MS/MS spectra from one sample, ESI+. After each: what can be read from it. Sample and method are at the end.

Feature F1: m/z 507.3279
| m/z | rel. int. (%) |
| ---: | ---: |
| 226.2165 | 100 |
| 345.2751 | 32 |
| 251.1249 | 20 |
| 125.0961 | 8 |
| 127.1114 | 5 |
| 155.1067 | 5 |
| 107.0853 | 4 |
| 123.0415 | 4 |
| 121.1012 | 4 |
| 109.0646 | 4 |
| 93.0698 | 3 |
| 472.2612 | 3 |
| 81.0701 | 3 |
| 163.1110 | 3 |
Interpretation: Losses from the precursor: C6H10O5 to 345.2751. By mass alone: 127.1114 C8H15O+, 125.0961 C8H13O+. It comes off at 237 s.

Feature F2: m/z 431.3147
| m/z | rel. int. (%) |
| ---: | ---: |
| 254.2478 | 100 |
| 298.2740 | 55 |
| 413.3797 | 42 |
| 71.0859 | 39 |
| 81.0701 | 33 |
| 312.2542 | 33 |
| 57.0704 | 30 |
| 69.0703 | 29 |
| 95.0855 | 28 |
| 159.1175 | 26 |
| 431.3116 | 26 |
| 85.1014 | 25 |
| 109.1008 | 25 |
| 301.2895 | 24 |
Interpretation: Tentative composition C27H43O4+. Confidence 0.53. It comes off at 365 s.
Peaks: 431.3116 = precursor; 301.2895 = C22H37+; 159.1175 = C12H15+; 109.1008 = C8H13+; 95.0855 = C7H11+; 85.1014 = C6H13+; 81.0701 = C6H9+; 71.0859 = C5H11+; 69.0703 = C5H9+; 57.0704 = C4H9+

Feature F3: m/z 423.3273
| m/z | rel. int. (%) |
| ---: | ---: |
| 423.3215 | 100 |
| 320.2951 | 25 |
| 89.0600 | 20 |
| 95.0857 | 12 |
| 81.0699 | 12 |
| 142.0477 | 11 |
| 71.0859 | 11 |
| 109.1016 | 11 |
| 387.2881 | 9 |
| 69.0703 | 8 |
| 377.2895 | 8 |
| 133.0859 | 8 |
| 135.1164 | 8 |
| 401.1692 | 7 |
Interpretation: By mass alone: 135.1164 C10H15+, 133.0859 C6H13O3+, 109.1016 C8H13+, 95.0857 C7H11+, 89.0600 C4H9O2+, 81.0699 C6H9+, 71.0859 C5H11+, 69.0703 C5H9+. It comes off at 317 s.

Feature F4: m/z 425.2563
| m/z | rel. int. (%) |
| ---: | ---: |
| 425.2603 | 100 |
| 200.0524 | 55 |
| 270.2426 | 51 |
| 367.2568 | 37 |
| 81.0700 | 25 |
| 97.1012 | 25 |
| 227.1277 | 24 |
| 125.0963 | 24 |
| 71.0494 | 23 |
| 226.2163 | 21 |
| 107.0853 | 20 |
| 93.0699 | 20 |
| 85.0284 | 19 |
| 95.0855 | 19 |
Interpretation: By mass alone: 125.0963 C8H13O+, 107.0853 C8H11+, 97.1012 C7H13+, 95.0855 C7H11+, 93.0699 C7H9+, 85.0284 C4H5O2+, 81.0700 C6H9+, 71.0494 C4H7O+. It comes off at 260 s.

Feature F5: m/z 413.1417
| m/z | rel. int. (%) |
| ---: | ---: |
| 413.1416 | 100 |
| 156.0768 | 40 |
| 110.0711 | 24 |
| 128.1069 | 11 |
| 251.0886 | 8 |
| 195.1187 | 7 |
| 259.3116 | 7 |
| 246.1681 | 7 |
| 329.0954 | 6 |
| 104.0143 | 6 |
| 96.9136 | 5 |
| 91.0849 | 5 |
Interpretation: The ion is C17H26NaO10+. This scan alone may not settle the call. It comes off at 46 s.

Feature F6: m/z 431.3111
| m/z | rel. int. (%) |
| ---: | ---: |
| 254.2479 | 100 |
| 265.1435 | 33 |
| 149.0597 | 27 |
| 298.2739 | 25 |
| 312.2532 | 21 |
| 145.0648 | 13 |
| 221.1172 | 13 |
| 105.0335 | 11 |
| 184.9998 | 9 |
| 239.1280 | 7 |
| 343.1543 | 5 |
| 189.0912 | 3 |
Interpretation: [M+H]+ of C22H42N2O6; a weak lead is CCCCCCCCCCCCCC(=O)N(CCO)CCN(CC(=O)O)CC(=O)O or something close to it. Likely class: Carboxylic acids and derivatives. This scan alone may not settle the call. Confidence 0.59. It comes off at 285 s.
Peaks: 312.2532 = C18H34NO3+; 298.2739 = C18H36NO2+; 254.2479 = C16H32NO+; 221.1172 = C13H17O3+; 149.0597 = C9H9O2+; 145.0648 = C10H9O+; 105.0335 = C7H5O+
Possible structures for C22H42N2O6 [M+H]+ (probability): CCCCCCCCCCCCCC(=O)N(CCO)CCN(CC(=O)O)CC(=O)O, p=59%; something else, p=41%

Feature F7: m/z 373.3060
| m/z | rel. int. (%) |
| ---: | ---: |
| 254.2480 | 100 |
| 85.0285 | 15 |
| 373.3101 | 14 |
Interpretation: [M+H]+ of C20H40N2O4; a weak lead is CCCCCCCCCCCCCC(=O)NCCN(CCO)CC(=O)O or something close to it. Likely class: Carboxylic acids and derivatives. Confidence 0.58. It comes off at 306 s.
Peaks: 373.3101 = precursor; 254.2480 = C16H32NO+; 85.0285 = C4H5O2+
Possible structures for C20H40N2O4 [M+H]+ (probability): CCCCCCCCCCCCCC(=O)NCCN(CCO)CC(=O)O, p=58%; something else, p=42%

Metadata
Source: Homo sapiens
MS platform: Q Exactive
Time: day 19
Clinical group: Staphylococcus aureus device infection
Material: skin swab
Method: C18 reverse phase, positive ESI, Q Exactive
Extract: ethanol-water (1:1)
Treatment: bacteriophage therapy with antibiotics
Project: Bacteriophage
